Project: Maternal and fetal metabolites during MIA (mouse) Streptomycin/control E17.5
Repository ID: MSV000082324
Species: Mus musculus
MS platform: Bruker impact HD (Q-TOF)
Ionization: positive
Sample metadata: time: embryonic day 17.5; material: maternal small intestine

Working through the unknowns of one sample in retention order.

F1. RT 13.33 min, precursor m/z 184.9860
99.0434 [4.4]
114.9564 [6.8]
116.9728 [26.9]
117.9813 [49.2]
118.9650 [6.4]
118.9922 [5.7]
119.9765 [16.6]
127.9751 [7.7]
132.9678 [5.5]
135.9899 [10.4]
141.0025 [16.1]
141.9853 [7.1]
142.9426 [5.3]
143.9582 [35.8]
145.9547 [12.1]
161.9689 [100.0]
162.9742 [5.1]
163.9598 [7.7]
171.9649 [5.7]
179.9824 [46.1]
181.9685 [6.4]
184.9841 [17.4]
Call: Reads as inorganic or metal-containing ion.

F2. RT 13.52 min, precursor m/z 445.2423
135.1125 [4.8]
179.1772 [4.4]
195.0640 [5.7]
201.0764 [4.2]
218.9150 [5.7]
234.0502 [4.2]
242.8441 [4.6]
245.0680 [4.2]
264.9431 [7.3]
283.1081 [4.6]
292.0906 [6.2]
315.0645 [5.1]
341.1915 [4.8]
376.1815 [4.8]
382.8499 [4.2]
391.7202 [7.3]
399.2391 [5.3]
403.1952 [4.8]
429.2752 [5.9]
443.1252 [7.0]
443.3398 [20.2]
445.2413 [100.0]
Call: Mass differences fit C3H6 to 403.1952. Small ions: 135.1125 C5H15N2O2+.

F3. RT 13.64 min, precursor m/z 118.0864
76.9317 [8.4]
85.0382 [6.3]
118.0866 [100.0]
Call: The ion is C5H12NO2+. This scan alone may not settle the call.

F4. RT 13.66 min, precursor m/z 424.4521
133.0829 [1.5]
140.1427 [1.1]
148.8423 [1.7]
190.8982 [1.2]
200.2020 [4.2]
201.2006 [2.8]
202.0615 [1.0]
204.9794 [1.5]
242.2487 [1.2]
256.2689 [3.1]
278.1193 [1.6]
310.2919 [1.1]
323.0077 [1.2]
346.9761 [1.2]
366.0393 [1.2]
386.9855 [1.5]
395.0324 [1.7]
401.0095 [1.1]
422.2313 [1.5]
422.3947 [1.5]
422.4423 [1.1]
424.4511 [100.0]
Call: Ion formula probably C28H58NO+.

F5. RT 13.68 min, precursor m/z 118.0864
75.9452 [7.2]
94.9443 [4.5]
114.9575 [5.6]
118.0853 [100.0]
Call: The ion is C5H12NO2+.

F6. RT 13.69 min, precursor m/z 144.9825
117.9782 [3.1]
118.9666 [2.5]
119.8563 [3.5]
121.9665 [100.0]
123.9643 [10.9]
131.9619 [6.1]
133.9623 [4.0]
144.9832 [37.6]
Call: Reads as inorganic or metal-containing ion.

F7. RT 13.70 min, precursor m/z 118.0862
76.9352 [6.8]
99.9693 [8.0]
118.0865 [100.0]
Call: Ion formula probably C5H12NO2+. This scan alone may not settle the call.

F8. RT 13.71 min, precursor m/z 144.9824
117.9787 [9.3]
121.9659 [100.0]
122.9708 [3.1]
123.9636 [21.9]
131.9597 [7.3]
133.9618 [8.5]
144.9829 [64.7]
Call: Reads as inorganic or metal-containing ion.

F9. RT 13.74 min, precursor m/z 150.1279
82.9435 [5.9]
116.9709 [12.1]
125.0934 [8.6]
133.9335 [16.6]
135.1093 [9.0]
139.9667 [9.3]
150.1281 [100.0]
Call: Ion formula probably C10H16N+.

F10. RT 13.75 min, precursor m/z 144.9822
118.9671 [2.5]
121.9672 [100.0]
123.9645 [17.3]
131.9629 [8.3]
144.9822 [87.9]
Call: Reads as inorganic or metal-containing ion.

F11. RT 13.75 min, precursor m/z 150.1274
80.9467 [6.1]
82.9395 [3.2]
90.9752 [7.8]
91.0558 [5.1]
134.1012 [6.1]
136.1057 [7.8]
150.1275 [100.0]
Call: Ion formula probably C10H16N+. This scan alone may not settle the call.

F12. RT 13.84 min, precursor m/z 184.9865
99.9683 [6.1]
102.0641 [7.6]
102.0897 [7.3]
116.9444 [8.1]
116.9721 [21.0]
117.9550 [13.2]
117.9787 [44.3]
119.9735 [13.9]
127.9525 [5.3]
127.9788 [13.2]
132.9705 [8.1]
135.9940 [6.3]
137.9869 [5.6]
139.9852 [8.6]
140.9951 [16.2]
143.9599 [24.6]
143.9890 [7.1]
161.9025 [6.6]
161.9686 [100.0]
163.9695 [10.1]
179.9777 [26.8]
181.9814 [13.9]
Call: Reads as inorganic or metal-containing ion.

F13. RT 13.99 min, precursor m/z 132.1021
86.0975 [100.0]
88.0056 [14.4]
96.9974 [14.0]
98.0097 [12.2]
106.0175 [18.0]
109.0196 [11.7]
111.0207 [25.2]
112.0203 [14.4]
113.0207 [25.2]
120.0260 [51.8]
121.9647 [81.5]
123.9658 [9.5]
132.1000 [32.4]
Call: The ion is C6H14NO2+. This scan alone may not settle the call. Much of the strong signal is not assigned to this ion.

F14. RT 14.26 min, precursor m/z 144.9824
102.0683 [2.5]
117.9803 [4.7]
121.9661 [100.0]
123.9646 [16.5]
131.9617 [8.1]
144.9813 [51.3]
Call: Reads as inorganic or metal-containing ion.

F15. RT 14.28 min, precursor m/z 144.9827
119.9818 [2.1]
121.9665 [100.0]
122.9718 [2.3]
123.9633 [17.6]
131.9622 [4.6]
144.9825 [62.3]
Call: Reads as inorganic or metal-containing ion.
